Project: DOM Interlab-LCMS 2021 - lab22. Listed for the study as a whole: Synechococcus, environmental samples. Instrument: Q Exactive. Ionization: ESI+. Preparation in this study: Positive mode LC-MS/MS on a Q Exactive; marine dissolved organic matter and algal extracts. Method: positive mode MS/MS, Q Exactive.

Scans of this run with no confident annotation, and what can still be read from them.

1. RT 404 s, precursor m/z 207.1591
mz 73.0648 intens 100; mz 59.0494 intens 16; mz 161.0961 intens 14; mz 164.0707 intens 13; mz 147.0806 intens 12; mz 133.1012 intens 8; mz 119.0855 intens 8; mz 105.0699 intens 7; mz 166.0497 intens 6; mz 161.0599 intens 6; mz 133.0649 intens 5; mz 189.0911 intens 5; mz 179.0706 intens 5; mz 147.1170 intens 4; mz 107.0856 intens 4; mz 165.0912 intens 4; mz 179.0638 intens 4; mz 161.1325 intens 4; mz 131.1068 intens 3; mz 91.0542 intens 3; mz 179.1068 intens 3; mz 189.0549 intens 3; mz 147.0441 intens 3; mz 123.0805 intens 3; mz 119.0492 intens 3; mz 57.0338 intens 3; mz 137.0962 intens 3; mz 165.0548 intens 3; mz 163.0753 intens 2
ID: Likely formula C10H22O4 ([M+H]+, ion C10H23O4+). Class: Organooxygen compounds. Confidence 0.72.
Possible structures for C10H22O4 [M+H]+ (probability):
  COCC(C)OCC(C)OCC(C)O 0.19
  something else 0.81
Peak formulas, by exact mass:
  59.0494: C3H7O+
  73.0648: C4H9O+
  105.0699: C8H9+
  119.0855: C9H11+ (loss of CH12O4)

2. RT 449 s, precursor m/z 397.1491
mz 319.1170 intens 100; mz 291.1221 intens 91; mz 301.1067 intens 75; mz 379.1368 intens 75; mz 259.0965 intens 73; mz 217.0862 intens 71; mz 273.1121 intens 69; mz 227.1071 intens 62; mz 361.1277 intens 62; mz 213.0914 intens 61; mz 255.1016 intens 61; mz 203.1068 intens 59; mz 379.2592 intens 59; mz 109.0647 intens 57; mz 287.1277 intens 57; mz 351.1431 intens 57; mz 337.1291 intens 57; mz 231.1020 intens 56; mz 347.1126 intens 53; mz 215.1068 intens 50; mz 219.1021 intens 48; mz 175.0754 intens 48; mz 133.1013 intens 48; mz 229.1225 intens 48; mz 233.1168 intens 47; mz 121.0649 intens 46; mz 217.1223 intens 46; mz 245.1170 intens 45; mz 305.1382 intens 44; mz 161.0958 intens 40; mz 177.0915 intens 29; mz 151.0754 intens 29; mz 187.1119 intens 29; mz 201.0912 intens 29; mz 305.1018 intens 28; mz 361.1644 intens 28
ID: Likely formula C19H24O9 ([M+H]+, ion C19H25O9+). Confidence 0.84.
Possible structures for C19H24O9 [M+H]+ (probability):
  Saponaroxin C, COC1(C)C(=O)C(O)(C=O)C(C)=C2C(=O)CCC(=O)OC(C)C(O)C3OC3C21 0.06
  CC1C(=O)OC(O)CC23C4CC(C(C)(C)C)C25C(OC(=O)C5O)OC13C(=O)O4 0.04
  something else 0.90
Peak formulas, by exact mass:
  109.0647: C7H9O+
  121.0649: C8H9O+
  133.1013: C10H13+
  151.0754: C9H11O2+
  161.0958: C11H13O+
  175.0754: C11H11O2+
  177.0915: C11H13O2+
  187.1119: C13H15O+
  201.0912: C13H13O2+
  203.1068: C13H15O2+
  213.0914: C14H13O2+
  215.1068: C14H15O2+
  217.0862: C13H13O3+
  217.1223: C14H17O2+
  219.1021: C13H15O3+
  227.1071: C15H15O2+
  229.1225: C15H17O2+
  231.1020: C14H15O3+
  233.1168: C14H17O3+
  245.1170: C15H17O3+
  255.1016: C16H15O3+
  259.0965: C15H15O4+
  273.1121: C16H17O4+
  287.1277: C17H19O4+
  291.1221: C16H19O5+
  301.1067: C17H17O5+ (loss of C2H8O4)
  305.1018: C16H17O6+ (loss of C3H8O3)
  305.1382: C17H21O5+ (loss of C2H4O4)
  319.1170: C17H19O6+ (loss of C2H6O3)
  337.1291: C17H21O7+ (loss of C2H4O2)
  347.1126: C18H19O7+ (loss of CH6O2)
  351.1431: C18H23O7+ (loss of CH2O2)
  361.1277: C19H21O7+ (loss of 2 H2O)

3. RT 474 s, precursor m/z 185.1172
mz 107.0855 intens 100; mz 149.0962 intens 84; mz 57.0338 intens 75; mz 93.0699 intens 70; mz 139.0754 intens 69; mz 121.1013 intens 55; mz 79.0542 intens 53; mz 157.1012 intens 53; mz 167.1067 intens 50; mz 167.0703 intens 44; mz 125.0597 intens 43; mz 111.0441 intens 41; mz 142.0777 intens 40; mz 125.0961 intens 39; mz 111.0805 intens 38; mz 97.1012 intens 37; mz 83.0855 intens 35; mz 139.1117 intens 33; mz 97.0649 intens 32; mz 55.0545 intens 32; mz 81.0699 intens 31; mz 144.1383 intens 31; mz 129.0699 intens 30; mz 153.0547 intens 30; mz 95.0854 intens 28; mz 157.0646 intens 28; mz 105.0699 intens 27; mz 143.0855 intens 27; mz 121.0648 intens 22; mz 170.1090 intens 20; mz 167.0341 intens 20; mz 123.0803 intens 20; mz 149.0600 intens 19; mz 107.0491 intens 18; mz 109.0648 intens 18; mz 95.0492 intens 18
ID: Likely formula C10H16O3 ([M+H]+, ion C10H17O3+). Confidence 0.80.
Peak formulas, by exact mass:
  55.0545: C4H7+
  57.0338: C3H5O+
  79.0542: C6H7+
  81.0699: C6H9+
  83.0855: C6H11+
  93.0699: C7H9+ (loss of C3H8O3)
  95.0492: C6H7O+ (loss of C4H10O2)
  95.0854: C7H11+ (loss of C3H6O3)
  97.0649: C6H9O+ (loss of C4H8O2)
  97.1012: C7H13+ (loss of C3H4O3)
  105.0699: C8H9+ (loss of C2H8O3)
  107.0491: C7H7O+ (loss of C3H10O2)
  107.0855: C8H11+ (loss of C2H6O3)
  109.0648: C7H9O+ (loss of C3H8O2)
  111.0441: C6H7O2+ (loss of C4H10O)
  111.0805: C7H11O+ (loss of C3H6O2)
  121.0648: C8H9O+ (loss of C2H8O2)
  121.1013: C9H13+ (loss of CH2O2 + H2O)
  123.0803: C8H11O+ (loss of C2H6O2)
  125.0597: C7H9O2+ (loss of C3H8O)
  125.0961: C8H13O+ (loss of C2H4O2)
  139.0754: C8H11O2+ (loss of C2H6O)
  139.1117: C9H15O+ (loss of CH2O2)
  149.0962: C10H13O+ (loss of 2 H2O)
  167.1067: C10H15O2+ (loss of H2O)

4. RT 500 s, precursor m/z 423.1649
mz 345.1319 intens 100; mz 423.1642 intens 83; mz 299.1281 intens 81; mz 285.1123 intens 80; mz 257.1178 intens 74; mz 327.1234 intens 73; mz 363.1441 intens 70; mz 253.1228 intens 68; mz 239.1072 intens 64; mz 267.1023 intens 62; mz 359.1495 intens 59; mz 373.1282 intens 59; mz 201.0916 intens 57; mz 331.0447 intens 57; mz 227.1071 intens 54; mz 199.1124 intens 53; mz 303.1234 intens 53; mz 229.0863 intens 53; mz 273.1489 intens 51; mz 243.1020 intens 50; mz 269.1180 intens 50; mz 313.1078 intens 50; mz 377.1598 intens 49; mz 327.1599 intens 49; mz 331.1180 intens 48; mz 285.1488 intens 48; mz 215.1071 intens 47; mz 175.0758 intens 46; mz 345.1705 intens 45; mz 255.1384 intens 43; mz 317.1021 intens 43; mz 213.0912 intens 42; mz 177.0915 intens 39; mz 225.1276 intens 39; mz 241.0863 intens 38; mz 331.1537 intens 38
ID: The ion is C21H27O9+. Confidence 1.00.
Peak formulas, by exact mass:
  175.0758: C11H11O2+
  177.0915: C11H13O2+
  199.1124: C14H15O+
  201.0916: C13H13O2+
  213.0912: C14H13O2+
  215.1071: C14H15O2+
  225.1276: C16H17O+
  227.1071: C15H15O2+
  229.0863: C14H13O3+
  239.1072: C16H15O2+
  241.0863: C15H13O3+
  243.1020: C15H15O3+
  253.1228: C17H17O2+
  255.1384: C17H19O2+
  257.1178: C16H17O3+
  269.1180: C17H17O3+
  273.1489: C17H21O3+
  285.1123: C17H17O4+
  285.1488: C18H21O3+
  299.1281: C18H19O4+
  303.1234: C17H19O5+
  313.1078: C18H17O5+
  317.1021: C17H17O6+
  327.1234: C19H19O5+ (loss of C2H8O4)
  327.1599: C20H23O4+ (loss of CH4O5)
  331.1180: C18H19O6+ (loss of C3H8O3)
  331.1537: C19H23O5+ (loss of C2H4O4)
  345.1705: C20H25O5+ (loss of CH2O4)
  359.1495: C20H23O6+ (loss of CH2O2 + H2O)
  363.1441: C19H23O7+ (loss of C2H4O2)
  373.1282: C20H21O7+ (loss of CH6O2)
  377.1598: C20H25O7+ (loss of CH2O2)
  423.1642: C21H27O9+ (precursor)

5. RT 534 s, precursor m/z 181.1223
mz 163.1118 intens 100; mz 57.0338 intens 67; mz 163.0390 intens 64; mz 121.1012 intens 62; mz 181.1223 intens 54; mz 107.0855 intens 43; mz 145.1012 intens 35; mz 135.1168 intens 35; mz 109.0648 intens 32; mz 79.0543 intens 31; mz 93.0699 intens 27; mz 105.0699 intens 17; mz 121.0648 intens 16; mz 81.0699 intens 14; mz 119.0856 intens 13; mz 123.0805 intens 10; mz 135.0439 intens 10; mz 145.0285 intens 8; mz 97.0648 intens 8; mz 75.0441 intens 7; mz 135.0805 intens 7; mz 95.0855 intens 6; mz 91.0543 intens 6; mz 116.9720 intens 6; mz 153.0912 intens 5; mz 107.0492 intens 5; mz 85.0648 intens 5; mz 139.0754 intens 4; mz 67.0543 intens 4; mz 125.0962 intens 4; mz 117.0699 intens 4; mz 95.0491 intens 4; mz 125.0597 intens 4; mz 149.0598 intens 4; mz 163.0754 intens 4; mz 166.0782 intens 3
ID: Likely formula C11H16O2 ([M+H]+, ion C11H17O2+). Confidence 0.89.
Peak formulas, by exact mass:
  57.0338: C3H5O+
  67.0543: C5H7+
  75.0441: C3H7O2+
  79.0543: C6H7+
  81.0699: C6H9+
  85.0648: C5H9O+ (loss of C6H8O)
  91.0543: C7H7+ (loss of C4H10O2)
  93.0699: C7H9+ (loss of C4H8O2)
  95.0491: C6H7O+ (loss of C5H10O)
  95.0855: C7H11+ (loss of C4H6O2)
  97.0648: C6H9O+ (loss of C5H8O)
  105.0699: C8H9+ (loss of C3H8O2)
  107.0492: C7H7O+ (loss of C4H10O)
  107.0855: C8H11+ (loss of C3H6O2)
  109.0648: C7H9O+ (loss of C4H8O)
  117.0699: C9H9+ (loss of C2H8O2)
  119.0856: C9H11+ (loss of C2H6O2)
  121.0648: C8H9O+ (loss of C3H8O)
  121.1012: C9H13+ (loss of C2H4O2)
  123.0805: C8H11O+ (loss of C3H6O)
  125.0962: C8H13O+ (loss of C3H4O)
  135.0805: C9H11O+ (loss of C2H6O)
  135.1168: C10H15+ (loss of CH2O2)
  139.0754: C8H11O2+ (loss of C3H6)
  145.1012: C11H13+ (loss of 2 H2O)
  153.0912: C9H13O2+ (loss of C2H4)
  163.1118: C11H15O+ (loss of H2O)
  181.1223: C11H17O2+ (precursor)

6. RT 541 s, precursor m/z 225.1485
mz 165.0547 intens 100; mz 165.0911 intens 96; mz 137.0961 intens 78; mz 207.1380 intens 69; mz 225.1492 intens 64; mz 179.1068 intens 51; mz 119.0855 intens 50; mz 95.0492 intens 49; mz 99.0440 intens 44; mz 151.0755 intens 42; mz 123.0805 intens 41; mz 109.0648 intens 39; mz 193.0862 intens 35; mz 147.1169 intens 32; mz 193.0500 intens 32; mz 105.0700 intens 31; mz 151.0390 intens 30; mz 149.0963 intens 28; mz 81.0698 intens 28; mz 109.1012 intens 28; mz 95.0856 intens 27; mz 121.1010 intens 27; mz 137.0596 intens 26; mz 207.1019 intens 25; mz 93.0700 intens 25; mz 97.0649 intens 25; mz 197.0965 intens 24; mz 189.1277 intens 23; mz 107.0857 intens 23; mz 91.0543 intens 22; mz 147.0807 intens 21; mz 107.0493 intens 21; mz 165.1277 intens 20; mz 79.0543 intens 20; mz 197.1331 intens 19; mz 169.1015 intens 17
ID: Likely formula C13H20O3 ([M+H]+, ion C13H21O3+). Confidence 0.92.
Possible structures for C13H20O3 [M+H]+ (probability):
  Methyl jasmonate, CCC=CCC1C(=O)CCC1CC(=O)OC 0.16
  something else 0.84
Peak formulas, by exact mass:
  79.0543: C6H7+
  81.0698: C6H9+
  91.0543: C7H7+
  93.0700: C7H9+
  95.0492: C6H7O+
  95.0856: C7H11+
  97.0649: C6H9O+
  99.0440: C5H7O2+
  105.0700: C8H9+
  107.0493: C7H7O+
  107.0857: C8H11+
  109.0648: C7H9O+
  109.1012: C8H13+
  119.0855: C9H11+
  121.1010: C9H13+
  123.0805: C8H11O+
  137.0596: C8H9O2+ (loss of C5H12O)
  137.0961: C9H13O+ (loss of C4H8O2)
  147.0807: C10H11O+ (loss of C3H10O2)
  147.1169: C11H15+ (loss of C2H6O3)
  149.0963: C10H13O+ (loss of C3H8O2)
  151.0755: C9H11O2+ (loss of C4H10O)
  165.0911: C10H13O2+ (loss of C3H8O)
  165.1277: C11H17O+ (loss of C2H4O2)
  179.1068: C11H15O2+ (loss of C2H6O)
  189.1277: C13H17O+ (loss of 2 H2O)
  207.1380: C13H19O2+ (loss of H2O)
  225.1492: C13H21O3+ (precursor)

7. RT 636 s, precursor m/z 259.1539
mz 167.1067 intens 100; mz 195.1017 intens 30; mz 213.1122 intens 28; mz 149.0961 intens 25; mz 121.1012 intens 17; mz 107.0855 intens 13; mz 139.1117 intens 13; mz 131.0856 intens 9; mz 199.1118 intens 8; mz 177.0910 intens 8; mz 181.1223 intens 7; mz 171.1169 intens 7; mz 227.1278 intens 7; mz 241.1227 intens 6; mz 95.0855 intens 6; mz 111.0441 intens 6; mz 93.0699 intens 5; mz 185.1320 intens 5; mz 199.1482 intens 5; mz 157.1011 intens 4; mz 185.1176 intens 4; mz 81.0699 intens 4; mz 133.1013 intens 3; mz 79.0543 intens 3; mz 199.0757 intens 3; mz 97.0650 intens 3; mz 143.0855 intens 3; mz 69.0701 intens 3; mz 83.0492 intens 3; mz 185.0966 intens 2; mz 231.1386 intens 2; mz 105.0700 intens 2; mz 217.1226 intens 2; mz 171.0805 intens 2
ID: Tentatively dimethyl 4-oxoundecanedioate, COC(=O)CCCCCCC(=O)CCC(=O)OC or a related isomer (C13H22O5, [M+H]+). Confidence 0.50.
Possible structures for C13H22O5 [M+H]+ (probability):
  dimethyl 4-oxoundecanedioate, COC(=O)CCCCCCC(=O)CCC(=O)OC 0.14
  something else 0.86
Peak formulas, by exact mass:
  93.0699: C7H9+
  95.0855: C7H11+
  107.0855: C8H11+
  111.0441: C6H7O2+
  121.1012: C9H13+
  131.0856: C10H11+
  139.1117: C9H15O+
  149.0961: C10H13O+
  157.1011: C12H13+
  167.1067: C10H15O2+ (loss of C3H8O3)
  177.0910: C11H13O2+ (loss of C2H10O3)
  181.1223: C11H17O2+ (loss of C2H6O3)
  185.1176: C10H17O3+ (loss of C3H6O2)
  195.1017: C11H15O3+ (loss of C2H8O2)
  213.1122: C11H17O4+ (loss of C2H6O)
  227.1278: C12H19O4+ (loss of CH4O)

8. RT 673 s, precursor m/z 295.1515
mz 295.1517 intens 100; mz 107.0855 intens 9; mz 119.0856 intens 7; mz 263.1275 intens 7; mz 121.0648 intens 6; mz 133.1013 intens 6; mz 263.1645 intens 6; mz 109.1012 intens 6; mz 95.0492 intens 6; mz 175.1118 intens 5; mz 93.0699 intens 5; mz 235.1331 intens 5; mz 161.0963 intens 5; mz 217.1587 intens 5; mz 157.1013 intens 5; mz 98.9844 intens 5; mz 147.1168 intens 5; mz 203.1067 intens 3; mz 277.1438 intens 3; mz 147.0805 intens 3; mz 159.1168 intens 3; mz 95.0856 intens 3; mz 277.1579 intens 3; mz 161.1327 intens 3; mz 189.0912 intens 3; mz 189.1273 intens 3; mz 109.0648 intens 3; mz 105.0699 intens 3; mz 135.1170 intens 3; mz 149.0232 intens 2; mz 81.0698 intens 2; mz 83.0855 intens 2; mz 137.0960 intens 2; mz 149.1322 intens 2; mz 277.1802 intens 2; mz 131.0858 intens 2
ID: Likely formula C14H24O5 ([M+Na]+, ion C14H24NaO5+). Another ion of the same compound would help confirm this. Confidence 0.90.
Peak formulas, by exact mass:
  81.0698: C6H9+
  83.0855: C6H11+
  93.0699: C7H9+
  95.0492: C6H7O+
  95.0856: C7H11+
  105.0699: C8H9+
  107.0855: C8H11+
  109.0648: C7H9O+
  109.1012: C8H13+
  119.0856: C9H11+
  121.0648: C8H9O+
  131.0858: C10H11+
  133.1013: C10H13+
  135.1170: C10H15+
  137.0960: C9H13O+
  147.0805: C10H11O+
  147.1168: C11H15+
  149.1322: C11H17+
  157.1013: C12H13+
  159.1168: C12H15+
  161.0963: C11H13O+
  161.1327: C12H17+
  175.1118: C12H15O+
  189.0912: C12H13O2+
  189.1273: C13H17O+
  203.1067: C13H15O2+ (loss of CH9NaO3)
  235.1331: C14H19O3+ (loss of H5NaO2)
  295.1517: C14H24NaO5+ (precursor)

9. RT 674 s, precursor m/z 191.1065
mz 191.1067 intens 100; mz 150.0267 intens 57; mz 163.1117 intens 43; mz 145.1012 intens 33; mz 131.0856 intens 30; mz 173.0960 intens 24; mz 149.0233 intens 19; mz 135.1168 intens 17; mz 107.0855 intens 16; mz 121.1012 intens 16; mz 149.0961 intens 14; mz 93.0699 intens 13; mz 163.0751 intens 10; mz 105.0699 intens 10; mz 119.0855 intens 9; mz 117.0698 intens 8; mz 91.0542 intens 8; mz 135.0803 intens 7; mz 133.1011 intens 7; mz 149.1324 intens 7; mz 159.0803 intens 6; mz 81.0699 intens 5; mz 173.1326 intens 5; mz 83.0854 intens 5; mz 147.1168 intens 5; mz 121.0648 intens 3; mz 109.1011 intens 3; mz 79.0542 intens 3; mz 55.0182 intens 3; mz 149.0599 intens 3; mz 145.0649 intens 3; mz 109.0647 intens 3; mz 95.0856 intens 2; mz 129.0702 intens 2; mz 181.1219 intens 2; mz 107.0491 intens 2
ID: The ion is C12H15O2+. Confidence 1.00.
Peak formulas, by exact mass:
  55.0182: C3H3O+
  79.0542: C6H7+
  81.0699: C6H9+
  83.0854: C6H11+
  91.0542: C7H7+
  93.0699: C7H9+ (loss of C5H6O2)
  95.0856: C7H11+ (loss of C5H4O2)
  105.0699: C8H9+ (loss of C4H6O2)
  107.0855: C8H11+ (loss of C4H4O2)
  109.0647: C7H9O+ (loss of C5H6O)
  109.1011: C8H13+ (loss of C4H2O2)
  117.0698: C9H9+ (loss of C3H6O2)
  119.0855: C9H11+ (loss of C3H4O2)
  121.0648: C8H9O+ (loss of C4H6O)
  121.1012: C9H13+ (loss of C3H2O2)
  129.0702: C10H9+ (loss of C2H6O2)
  131.0856: C10H11+ (loss of C2H4O2)
  133.1011: C10H13+ (loss of C2H2O2)
  135.0803: C9H11O+ (loss of C3H4O)
  135.1168: C10H15+ (loss of C2O2)
  145.0649: C10H9O+ (loss of C2H6O)
  145.1012: C11H13+ (loss of CH2O2)
  147.1168: C11H15+ (loss of CO2)
  149.0599: C9H9O2+ (loss of C3H6)
  149.0961: C10H13O+ (loss of C2H2O)
  159.0803: C11H11O+ (loss of CH4O)
  163.0751: C10H11O2+ (loss of C2H4)
  163.1117: C11H15O+ (loss of CO)
  173.0960: C12H13O+ (loss of H2O)
  191.1067: C12H15O2+ (precursor)

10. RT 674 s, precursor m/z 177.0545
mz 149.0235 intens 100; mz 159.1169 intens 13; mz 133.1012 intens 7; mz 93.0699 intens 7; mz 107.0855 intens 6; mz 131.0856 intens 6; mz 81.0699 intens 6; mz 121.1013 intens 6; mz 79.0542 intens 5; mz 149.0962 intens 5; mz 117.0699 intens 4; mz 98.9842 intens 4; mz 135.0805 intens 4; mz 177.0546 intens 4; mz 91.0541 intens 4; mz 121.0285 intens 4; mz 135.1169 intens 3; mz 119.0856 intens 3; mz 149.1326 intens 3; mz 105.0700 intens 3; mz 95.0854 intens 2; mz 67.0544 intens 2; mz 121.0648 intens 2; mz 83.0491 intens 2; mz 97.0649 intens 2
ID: [M+H-H2O]+ of C10H10O4; best candidate, uncertain: Monoethyl phthalate, CCOC(=O)c1ccccc1C(=O)O. Confidence 0.63.
Possible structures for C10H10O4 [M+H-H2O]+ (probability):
  Monoethyl phthalate, CCOC(=O)c1ccccc1C(=O)O 0.63
  something else 0.37
Peak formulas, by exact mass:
  79.0542: C6H7+ (loss of C4H2O3)
  93.0699: C7H9+ (loss of C3O3)
  149.0235: C8H5O3+ (loss of C2H4)
  177.0546: C10H9O3+ (precursor)

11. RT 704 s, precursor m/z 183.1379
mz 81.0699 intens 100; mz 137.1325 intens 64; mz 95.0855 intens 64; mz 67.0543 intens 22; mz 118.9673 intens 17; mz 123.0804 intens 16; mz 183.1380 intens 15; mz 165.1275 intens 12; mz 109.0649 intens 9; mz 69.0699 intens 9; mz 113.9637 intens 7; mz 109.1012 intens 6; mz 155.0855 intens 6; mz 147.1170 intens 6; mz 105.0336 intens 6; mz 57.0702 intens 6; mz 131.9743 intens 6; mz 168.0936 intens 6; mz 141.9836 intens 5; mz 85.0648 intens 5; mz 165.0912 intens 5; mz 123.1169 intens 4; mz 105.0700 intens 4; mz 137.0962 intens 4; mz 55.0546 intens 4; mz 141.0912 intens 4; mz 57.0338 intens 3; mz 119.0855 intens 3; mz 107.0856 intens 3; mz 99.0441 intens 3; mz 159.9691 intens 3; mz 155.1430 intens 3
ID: Likely formula C11H18O2 ([M+H]+, ion C11H19O2+). Confidence 0.82.
Peak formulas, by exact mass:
  55.0546: C4H7+
  57.0702: C4H9+
  67.0543: C5H7+
  69.0699: C5H9+
  81.0699: C6H9+
  85.0648: C5H9O+ (loss of C6H10O)
  95.0855: C7H11+ (loss of C4H8O2)
  105.0700: C8H9+ (loss of C3H10O2)
  109.0649: C7H9O+ (loss of C4H10O)
  109.1012: C8H13+ (loss of C3H6O2)
  123.0804: C8H11O+ (loss of C3H8O)
  123.1169: C9H15+ (loss of C2H4O2)
  137.0962: C9H13O+ (loss of C2H6O)
  137.1325: C10H17+ (loss of CH2O2)
  147.1170: C11H15+ (loss of 2 H2O)
  165.1275: C11H17O+ (loss of H2O)
  183.1380: C11H19O2+ (precursor)

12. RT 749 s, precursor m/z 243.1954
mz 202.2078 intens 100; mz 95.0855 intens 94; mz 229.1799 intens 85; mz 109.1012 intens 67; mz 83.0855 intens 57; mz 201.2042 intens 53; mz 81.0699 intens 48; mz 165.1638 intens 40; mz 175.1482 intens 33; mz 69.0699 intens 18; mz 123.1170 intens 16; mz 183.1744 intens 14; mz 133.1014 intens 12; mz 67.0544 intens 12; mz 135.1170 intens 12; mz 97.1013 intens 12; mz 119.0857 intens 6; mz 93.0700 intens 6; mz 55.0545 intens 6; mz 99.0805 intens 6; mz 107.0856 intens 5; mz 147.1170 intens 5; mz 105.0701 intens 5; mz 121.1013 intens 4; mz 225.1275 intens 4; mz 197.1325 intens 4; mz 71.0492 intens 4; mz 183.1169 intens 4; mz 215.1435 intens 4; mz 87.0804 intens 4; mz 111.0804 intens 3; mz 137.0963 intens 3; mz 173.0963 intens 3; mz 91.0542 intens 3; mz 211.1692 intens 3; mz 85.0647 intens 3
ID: Likely formula C14H26O3 ([M+H]+, ion C14H27O3+). Confidence 0.95.
Possible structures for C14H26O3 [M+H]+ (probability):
  methyl 11-oxotridecanoate, CCC(=O)CCCCCCCCCC(=O)OC 0.13
  something else 0.87
Peak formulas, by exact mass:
  55.0545: C4H7+
  67.0544: C5H7+
  69.0699: C5H9+
  81.0699: C6H9+
  83.0855: C6H11+
  93.0700: C7H9+
  95.0855: C7H11+
  97.1013: C7H13+
  99.0805: C6H11O+
  105.0701: C8H9+
  107.0856: C8H11+
  109.1012: C8H13+
  119.0857: C9H11+
  121.1013: C9H13+
  123.1170: C9H15+
  133.1014: C10H13+
  147.1170: C11H15+ (loss of C3H12O3)
  165.1638: C12H21+ (loss of C2H6O3)
  175.1482: C13H19+ (loss of CH8O3)
  183.1744: C12H23O+ (loss of C2H4O2)
  229.1799: C13H25O3+ (loss of CH2)

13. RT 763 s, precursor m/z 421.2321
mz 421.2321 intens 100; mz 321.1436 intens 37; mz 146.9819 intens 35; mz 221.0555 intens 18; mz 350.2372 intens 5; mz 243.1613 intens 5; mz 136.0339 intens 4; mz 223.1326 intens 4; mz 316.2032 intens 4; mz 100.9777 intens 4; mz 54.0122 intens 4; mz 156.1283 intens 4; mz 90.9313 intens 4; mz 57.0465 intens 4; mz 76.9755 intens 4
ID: [M+Na]+ of C18H39O7P; best candidate, uncertain: Tri(butoxyethyl)phosphate, CCCCOCCOP(=O)(OCCOCCCC)OCCOCCCC. Class: Organic phosphoric acids and derivatives. Confidence 0.56.
Possible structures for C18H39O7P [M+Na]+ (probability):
  Tri(butoxyethyl)phosphate, CCCCOCCOP(=O)(OCCOCCCC)OCCOCCCC 0.61
  something else 0.39
Peak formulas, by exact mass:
  146.9819: C2H5NaO4P+
  221.0555: C6H15NaO5P+
  223.1326: C13H19O3+
  321.1436: C12H27NaO6P+
  421.2321: C18H39NaO7P+ (precursor)

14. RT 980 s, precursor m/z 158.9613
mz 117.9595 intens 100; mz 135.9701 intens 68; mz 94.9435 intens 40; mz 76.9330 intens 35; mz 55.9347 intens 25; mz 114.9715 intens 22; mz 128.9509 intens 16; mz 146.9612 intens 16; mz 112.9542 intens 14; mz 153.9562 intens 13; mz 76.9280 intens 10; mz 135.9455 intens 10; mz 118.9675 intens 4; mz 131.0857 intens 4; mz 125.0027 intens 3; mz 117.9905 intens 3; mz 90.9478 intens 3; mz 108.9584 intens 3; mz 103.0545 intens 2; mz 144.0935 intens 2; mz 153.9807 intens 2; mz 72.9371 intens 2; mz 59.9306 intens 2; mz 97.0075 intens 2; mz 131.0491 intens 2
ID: Reads as inorganic or metal-containing ion. Confidence 0.80.
